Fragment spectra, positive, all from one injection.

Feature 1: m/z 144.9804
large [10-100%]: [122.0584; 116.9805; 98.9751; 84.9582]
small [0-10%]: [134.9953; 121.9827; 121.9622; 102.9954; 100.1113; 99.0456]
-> Likely inorganic or metal-containing ion. Confidence 0.80. tR 87 s.

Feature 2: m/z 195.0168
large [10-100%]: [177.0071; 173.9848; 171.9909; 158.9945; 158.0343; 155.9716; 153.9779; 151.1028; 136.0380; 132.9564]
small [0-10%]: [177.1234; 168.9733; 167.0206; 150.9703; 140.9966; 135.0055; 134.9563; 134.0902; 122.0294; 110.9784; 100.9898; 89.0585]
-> Likely inorganic or metal-containing ion. Confidence 0.80. tR 97 s.

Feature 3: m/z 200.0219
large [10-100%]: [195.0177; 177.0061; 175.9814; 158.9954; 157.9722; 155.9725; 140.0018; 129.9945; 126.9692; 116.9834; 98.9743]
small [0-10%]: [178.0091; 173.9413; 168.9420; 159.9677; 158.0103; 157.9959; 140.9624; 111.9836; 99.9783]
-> Reads as calcium adduct ion (CaC6H10NO4+). Confidence 0.97. tR 97 s.

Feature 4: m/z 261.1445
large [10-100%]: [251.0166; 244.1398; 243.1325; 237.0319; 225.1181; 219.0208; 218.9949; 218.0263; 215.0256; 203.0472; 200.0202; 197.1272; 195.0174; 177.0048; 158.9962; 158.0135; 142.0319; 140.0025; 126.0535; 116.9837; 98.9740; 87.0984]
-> Best ion formula, uncertain: C11H21N2O5+. A better scan would help confirm this. Some main peaks are unassigned, so the spectrum may be mixed. tR 98 s.

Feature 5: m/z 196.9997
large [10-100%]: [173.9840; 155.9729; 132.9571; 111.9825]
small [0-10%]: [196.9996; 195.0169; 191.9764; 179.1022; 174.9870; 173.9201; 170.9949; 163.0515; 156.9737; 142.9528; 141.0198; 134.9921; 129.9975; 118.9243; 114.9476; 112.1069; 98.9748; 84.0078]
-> Likely inorganic or metal-containing ion. Confidence 0.80. tR 89 s.

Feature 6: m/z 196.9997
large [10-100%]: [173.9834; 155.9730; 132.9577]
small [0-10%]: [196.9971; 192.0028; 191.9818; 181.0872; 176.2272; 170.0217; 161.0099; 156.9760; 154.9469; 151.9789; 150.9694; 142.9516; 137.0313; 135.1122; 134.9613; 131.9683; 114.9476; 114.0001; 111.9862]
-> Likely inorganic or metal-containing ion. Confidence 0.80. tR 88 s.

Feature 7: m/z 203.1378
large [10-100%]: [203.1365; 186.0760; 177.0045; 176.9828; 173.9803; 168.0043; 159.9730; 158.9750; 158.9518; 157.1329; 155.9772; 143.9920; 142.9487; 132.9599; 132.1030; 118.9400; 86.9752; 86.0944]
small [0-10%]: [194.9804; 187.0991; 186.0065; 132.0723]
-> Small ions: 157.1329 C8H17N2O+. No confident formula. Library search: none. tR 91 s.

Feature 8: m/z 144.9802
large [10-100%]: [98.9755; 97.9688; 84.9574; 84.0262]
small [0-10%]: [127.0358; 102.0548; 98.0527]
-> Likely inorganic or metal-containing ion. Confidence 0.80. tR 85 s.

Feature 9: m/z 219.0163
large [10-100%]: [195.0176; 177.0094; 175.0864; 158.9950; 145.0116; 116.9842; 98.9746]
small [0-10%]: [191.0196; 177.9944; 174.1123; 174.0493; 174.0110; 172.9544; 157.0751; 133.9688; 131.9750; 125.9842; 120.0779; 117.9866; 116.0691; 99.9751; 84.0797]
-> Likely metal adduct ion. Confidence 0.79. tR 86 s.

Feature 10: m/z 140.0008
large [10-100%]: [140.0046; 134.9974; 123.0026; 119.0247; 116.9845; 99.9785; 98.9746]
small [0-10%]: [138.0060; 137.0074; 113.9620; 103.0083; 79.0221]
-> Likely inorganic or metal-containing ion. Confidence 0.80. tR 84 s.

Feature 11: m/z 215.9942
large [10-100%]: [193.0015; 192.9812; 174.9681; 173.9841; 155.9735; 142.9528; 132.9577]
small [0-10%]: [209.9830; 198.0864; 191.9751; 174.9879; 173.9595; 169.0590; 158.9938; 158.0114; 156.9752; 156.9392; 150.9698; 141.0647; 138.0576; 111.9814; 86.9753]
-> Likely inorganic or metal-containing ion. Confidence 0.80. tR 84 s.

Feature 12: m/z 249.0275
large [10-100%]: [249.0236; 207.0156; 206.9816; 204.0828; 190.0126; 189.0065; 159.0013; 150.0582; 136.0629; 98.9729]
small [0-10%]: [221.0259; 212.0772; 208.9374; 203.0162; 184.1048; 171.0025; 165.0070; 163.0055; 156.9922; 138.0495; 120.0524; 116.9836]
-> Mass differences fit C2H2O to 207.0156, C2H4O2 to 189.0065. No confident formula. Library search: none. tR 102 s.

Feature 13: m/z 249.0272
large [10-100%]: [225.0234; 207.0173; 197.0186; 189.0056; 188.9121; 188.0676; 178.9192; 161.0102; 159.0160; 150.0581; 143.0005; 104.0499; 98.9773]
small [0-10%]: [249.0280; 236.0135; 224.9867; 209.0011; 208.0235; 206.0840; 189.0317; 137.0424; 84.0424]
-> Mass differences fit C2H4O2 to 189.0056. No confident formula. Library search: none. tR 85 s.

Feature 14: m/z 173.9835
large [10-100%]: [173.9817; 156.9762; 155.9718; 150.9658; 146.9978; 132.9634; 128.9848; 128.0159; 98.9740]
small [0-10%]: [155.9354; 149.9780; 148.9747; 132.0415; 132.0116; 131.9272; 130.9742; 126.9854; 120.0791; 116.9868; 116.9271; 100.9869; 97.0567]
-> Best ion formula, uncertain: C3H3ClFN3NaO+. A better scan would help confirm this. tR 86 s.

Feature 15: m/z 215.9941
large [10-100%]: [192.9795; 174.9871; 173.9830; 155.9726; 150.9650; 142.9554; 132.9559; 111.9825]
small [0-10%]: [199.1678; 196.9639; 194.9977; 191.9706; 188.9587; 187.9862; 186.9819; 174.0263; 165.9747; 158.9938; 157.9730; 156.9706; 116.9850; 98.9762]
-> Likely inorganic or metal-containing ion. Confidence 0.80. tR 83 s.

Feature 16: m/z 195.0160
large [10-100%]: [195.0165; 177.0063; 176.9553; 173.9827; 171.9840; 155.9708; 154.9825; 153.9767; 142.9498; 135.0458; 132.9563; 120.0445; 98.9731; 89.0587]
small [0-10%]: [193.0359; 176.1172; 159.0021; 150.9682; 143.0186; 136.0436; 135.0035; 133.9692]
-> Likely inorganic or metal-containing ion. Confidence 0.80. tR 100 s.

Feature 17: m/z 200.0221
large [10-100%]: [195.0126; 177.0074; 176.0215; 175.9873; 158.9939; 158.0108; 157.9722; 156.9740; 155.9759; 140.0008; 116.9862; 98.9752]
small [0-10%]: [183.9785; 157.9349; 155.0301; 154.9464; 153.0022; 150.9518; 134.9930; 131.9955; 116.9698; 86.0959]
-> Reads as calcium adduct ion (CaC6H10NO4+). Confidence 0.97. tR 100 s.

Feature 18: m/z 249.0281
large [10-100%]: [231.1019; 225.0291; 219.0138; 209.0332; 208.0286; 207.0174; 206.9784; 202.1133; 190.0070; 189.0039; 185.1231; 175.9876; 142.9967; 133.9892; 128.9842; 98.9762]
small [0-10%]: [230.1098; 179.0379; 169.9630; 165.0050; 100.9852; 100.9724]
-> Mass differences fit C2H2O to 207.0174. Small ions: 142.9967 C5H3O5+. No confident formula. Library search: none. tR 84 s.

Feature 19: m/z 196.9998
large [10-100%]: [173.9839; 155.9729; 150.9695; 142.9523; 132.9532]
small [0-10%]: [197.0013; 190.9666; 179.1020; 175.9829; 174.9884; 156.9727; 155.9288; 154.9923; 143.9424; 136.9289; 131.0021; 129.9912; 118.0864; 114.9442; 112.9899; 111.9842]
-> Likely inorganic or metal-containing ion. Confidence 0.80. tR 86 s.

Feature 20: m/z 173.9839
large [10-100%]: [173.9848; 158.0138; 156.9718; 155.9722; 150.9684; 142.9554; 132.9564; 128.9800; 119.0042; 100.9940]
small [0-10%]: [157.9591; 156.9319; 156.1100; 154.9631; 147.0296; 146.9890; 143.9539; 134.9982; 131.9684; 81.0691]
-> Likely inorganic or metal-containing ion. Confidence 0.80. tR 84 s.

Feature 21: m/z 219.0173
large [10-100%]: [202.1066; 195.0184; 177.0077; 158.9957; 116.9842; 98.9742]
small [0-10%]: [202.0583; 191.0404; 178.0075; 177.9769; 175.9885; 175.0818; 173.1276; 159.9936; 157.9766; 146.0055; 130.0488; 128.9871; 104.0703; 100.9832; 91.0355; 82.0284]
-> Likely metal adduct ion. Confidence 0.79. tR 94 s.

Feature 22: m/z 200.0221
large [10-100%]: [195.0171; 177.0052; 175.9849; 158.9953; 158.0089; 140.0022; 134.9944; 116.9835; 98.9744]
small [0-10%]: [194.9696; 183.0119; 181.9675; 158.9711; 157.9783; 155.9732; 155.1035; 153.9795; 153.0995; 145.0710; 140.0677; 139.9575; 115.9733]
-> Reads as calcium adduct ion (CaC6H10NO4+). Confidence 0.97. tR 99 s.

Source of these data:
Sample origin: Mus musculus
Instrument: maXis
Health: autism spectrum disorder model
Project: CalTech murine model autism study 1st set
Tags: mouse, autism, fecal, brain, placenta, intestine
